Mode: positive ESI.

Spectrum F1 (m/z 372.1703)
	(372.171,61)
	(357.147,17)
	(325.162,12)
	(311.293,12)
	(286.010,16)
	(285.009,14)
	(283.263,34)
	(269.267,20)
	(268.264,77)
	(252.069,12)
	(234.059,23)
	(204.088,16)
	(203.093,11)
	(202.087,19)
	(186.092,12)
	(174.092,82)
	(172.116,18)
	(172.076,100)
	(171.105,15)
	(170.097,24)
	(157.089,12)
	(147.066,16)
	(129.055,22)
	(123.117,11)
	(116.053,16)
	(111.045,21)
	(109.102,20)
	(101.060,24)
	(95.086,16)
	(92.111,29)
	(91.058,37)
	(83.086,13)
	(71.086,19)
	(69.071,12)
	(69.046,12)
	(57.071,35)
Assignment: Fragments with one fitting formula: 129.055 C6H9O3+, 123.117 C9H15+, 111.045 C6H7O2+, 109.102 C8H13+, 101.060 C5H9O2+, 95.086 C7H11+, 83.086 C6H11+, 71.086 C5H11+, 69.071 C5H9+, 69.046 C3H5N2+, 57.071 C4H9+. Formula: undetermined. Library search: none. It comes off at 2041 s.

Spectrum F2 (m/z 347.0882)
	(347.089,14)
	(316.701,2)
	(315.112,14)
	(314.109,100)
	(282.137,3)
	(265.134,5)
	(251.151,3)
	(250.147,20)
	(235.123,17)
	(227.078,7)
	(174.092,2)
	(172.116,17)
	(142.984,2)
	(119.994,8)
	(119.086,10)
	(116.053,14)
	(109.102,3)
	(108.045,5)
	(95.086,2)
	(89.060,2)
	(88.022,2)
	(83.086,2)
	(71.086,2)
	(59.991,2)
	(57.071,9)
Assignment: Candidate ion formulas, none certain: C17H19N2O2S2+ (score 0.56, explains 88%). Top candidate: [M+H]+ of C17H18N2O2S2. Assuming C17H19N2O2S2+: fragment formulas: 265.134 C17H17N2O+, 235.123 C16H15N2+, 119.994 C3H6NS2+, 119.086 C9H11+, 116.053 C5H10NS+, 108.045 C6H6NO+, 57.071 C4H9+. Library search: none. It comes off at 2044 s.

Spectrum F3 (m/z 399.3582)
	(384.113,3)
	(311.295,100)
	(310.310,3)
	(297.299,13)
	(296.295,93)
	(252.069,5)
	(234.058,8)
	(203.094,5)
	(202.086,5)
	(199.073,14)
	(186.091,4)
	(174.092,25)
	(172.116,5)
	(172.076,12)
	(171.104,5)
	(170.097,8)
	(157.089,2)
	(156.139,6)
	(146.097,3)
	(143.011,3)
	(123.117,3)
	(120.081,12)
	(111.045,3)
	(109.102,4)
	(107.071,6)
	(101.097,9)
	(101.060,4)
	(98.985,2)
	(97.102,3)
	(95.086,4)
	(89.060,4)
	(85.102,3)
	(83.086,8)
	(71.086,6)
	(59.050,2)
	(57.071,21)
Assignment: Likely formula C23H46N2O3 ([M+H]+, ion C23H47N2O3+). It comes off at 2040 s.
Peak assignments: 57.071: C4H9+; 71.086: C5H11+; 83.086: C6H11+; 101.097: C6H13O+; 107.071: C4H11O3+; 109.102: C8H13+; 120.081: C8H10N+; 156.139: C9H18NO+; 296.295: C19H38NO+ loss of C4H9NO2; 311.295: C20H39O2+ loss of C3H8N2O

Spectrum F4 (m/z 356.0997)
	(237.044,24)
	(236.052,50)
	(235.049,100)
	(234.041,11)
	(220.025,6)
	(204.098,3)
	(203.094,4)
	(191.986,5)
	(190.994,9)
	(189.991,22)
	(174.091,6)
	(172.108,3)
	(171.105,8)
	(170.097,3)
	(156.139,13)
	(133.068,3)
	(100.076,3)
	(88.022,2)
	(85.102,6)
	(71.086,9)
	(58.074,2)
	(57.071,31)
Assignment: Fragments with one fitting formula: 85.102 C6H13+, 71.086 C5H11+, 57.071 C4H9+. Formula: undetermined. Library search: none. It comes off at 2041 s.

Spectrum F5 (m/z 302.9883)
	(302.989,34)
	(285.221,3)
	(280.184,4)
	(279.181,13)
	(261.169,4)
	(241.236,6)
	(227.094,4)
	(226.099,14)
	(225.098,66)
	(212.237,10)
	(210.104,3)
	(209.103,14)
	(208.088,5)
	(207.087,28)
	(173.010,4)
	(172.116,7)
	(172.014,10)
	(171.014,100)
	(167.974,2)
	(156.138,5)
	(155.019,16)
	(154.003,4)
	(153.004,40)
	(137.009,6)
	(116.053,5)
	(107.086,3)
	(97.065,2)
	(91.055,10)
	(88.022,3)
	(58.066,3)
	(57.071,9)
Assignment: Fragments with one fitting formula: 91.055 C7H7+, 57.071 C4H9+. Formula: undetermined. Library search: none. It comes off at 2040 s.

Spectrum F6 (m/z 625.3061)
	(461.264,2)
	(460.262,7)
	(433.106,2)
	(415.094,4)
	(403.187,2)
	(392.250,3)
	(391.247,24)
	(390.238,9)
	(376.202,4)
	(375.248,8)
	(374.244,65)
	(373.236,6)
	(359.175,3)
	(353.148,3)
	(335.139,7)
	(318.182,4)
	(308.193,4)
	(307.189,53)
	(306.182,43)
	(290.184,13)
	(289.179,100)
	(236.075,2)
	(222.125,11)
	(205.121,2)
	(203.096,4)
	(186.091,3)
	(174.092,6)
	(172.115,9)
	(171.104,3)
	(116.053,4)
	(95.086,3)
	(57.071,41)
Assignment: Tentative composition C33H45N4O6S+. It comes off at 2043 s.
Peak assignments: 57.071: C4H9+; 116.053: C5H10NS+; 222.125: C11H16N3O2+; 289.179: C16H23N3O2+•; 306.182: C16H24N3O3+; 307.189: C16H25N3O3+•; 318.182: C17H24N3O3+; 335.139: C12H23N4O5S+; 373.236: C18H33N2O6+; 374.244: C21H32N3O3+; 391.247: C27H35S+; 460.262: C28H34N3O3+ loss of C5H11NO3S

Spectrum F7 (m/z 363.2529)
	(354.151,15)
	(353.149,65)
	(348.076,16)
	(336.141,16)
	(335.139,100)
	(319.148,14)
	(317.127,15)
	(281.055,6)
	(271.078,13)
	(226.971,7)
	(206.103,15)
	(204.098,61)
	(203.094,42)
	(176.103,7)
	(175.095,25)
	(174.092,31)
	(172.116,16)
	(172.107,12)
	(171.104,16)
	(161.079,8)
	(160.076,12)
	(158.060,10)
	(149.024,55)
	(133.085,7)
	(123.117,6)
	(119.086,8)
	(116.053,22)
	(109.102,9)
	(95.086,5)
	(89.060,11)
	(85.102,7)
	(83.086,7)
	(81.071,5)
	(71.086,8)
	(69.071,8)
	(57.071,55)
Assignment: Tentative composition C22H35O4+. Much of the strong signal is not assigned to this ion. It comes off at 2041 s.

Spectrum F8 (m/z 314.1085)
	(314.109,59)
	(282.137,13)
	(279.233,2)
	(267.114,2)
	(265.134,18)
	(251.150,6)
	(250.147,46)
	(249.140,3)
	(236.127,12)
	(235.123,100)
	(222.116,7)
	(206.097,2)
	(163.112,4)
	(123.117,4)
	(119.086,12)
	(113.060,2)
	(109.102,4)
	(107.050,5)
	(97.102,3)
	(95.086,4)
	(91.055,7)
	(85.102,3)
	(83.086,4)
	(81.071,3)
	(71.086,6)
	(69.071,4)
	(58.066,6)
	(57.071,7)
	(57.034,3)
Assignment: Fragments with one fitting formula: 107.050 C7H7O+, 91.055 C7H7+, 71.086 C5H11+, 58.066 C3H8N+, 57.071 C4H9+. Formula: undetermined. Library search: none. It comes off at 2041 s.

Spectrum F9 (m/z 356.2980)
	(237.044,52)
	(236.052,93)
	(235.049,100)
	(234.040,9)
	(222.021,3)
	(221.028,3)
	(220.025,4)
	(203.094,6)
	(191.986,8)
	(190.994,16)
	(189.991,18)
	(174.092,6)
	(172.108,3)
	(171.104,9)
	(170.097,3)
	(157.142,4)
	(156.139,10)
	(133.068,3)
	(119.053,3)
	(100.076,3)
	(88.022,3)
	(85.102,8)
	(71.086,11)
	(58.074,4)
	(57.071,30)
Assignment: Fragments with one fitting formula: 85.102 C6H13+, 71.086 C5H11+, 57.071 C4H9+. Formula: undetermined. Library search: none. It comes off at 2041 s.

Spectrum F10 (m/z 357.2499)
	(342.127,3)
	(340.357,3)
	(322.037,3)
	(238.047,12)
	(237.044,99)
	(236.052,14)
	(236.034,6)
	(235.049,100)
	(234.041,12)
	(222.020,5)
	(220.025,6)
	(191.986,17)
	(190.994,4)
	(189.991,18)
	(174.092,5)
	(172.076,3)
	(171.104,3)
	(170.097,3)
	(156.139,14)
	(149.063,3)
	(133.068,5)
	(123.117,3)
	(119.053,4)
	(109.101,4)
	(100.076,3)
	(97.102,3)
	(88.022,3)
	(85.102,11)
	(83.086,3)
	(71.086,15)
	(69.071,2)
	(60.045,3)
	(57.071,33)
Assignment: Fragments with one fitting formula: 85.102 C6H13+, 71.086 C5H11+, 57.071 C4H9+. Formula: undetermined. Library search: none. It comes off at 2041 s.

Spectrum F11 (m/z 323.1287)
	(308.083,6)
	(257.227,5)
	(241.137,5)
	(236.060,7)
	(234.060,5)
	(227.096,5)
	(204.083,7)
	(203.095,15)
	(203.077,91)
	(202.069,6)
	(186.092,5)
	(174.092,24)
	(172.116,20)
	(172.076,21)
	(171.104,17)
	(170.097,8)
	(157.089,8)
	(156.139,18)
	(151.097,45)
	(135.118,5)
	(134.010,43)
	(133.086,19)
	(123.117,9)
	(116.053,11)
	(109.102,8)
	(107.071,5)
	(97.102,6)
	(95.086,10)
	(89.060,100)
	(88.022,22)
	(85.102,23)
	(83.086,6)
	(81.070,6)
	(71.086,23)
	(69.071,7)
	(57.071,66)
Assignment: Fragments with one fitting formula: 123.117 C9H15+, 109.102 C8H13+, 97.102 C7H13+, 95.086 C7H11+, 89.060 C4H9O2+, 85.102 C6H13+, 83.086 C6H11+, 81.070 C6H9+, 71.086 C5H11+, 69.071 C5H9+, 57.071 C4H9+. Possible markers: 89.060 (polyethylene glycol unit). Formula: undetermined. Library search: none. It comes off at 2044 s.

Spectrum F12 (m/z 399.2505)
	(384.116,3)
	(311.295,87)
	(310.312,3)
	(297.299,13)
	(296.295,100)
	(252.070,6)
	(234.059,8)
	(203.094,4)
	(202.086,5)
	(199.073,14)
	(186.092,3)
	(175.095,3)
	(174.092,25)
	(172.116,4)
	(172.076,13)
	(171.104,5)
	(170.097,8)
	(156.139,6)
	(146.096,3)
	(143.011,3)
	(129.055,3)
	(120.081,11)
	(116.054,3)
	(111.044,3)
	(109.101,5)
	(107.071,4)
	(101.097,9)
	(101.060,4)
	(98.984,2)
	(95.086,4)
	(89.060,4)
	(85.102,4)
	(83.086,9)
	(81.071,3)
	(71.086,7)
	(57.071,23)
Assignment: Fragments with one fitting formula: 120.081 C8H10N+, 109.101 C8H13+, 101.097 C6H13O+, 83.086 C6H11+, 71.086 C5H11+, 57.071 C4H9+. Formula: undetermined. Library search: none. It comes off at 2040 s.

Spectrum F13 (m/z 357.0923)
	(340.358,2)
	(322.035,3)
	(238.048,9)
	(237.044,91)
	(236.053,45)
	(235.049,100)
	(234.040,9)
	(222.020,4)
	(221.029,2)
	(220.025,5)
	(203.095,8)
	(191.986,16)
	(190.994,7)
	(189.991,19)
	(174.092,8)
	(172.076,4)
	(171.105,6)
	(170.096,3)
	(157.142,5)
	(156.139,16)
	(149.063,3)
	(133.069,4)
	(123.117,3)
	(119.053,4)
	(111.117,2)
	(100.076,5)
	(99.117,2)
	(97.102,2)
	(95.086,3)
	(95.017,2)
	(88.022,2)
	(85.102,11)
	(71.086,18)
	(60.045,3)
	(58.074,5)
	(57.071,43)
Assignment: Fragments with one fitting formula: 85.102 C6H13+, 71.086 C5H11+, 57.071 C4H9+. Formula: undetermined. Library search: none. It comes off at 2042 s.

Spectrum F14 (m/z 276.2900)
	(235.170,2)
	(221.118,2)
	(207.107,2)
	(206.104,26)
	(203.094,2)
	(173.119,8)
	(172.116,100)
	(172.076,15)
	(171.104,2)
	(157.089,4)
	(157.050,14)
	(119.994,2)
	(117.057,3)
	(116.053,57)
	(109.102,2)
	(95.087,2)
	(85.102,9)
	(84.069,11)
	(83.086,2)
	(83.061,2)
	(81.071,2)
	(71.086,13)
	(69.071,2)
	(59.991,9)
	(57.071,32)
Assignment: Fragments with one fitting formula: 71.086 C5H11+, 57.071 C4H9+. Formula: undetermined. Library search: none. It comes off at 2042 s.

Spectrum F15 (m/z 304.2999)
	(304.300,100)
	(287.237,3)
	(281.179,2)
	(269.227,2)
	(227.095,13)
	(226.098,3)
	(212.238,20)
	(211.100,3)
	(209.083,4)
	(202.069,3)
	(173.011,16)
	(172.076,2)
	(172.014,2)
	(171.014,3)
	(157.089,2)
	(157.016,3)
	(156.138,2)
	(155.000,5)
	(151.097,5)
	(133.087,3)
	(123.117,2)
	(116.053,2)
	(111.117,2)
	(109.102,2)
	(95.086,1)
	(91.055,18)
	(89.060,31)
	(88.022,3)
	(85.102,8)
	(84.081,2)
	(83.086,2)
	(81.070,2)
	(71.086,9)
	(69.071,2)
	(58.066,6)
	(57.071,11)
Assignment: Tentative composition C21H38N+. It comes off at 2043 s.

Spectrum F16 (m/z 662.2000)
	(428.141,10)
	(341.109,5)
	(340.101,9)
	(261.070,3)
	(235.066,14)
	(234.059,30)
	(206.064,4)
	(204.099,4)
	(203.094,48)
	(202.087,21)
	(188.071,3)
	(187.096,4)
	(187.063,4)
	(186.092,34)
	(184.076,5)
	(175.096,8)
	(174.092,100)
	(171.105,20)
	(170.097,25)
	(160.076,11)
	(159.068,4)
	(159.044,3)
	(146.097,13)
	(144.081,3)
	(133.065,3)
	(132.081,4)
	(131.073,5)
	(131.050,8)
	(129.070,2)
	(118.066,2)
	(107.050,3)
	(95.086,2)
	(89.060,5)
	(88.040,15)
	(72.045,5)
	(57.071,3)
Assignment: Fragments with one fitting formula: 146.097 C10H12N+, 89.060 C4H9O2+, 88.040 C3H6NO2+, 72.045 C3H6NO+. Formula: undetermined. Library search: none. It comes off at 2043 s.

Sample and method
Source given for the study: environmental samples
Study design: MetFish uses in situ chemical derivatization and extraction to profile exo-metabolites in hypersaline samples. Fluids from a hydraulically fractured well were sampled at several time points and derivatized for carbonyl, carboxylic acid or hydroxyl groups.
Method: amino acid targeted analysis
Material: fracking fluid
Study: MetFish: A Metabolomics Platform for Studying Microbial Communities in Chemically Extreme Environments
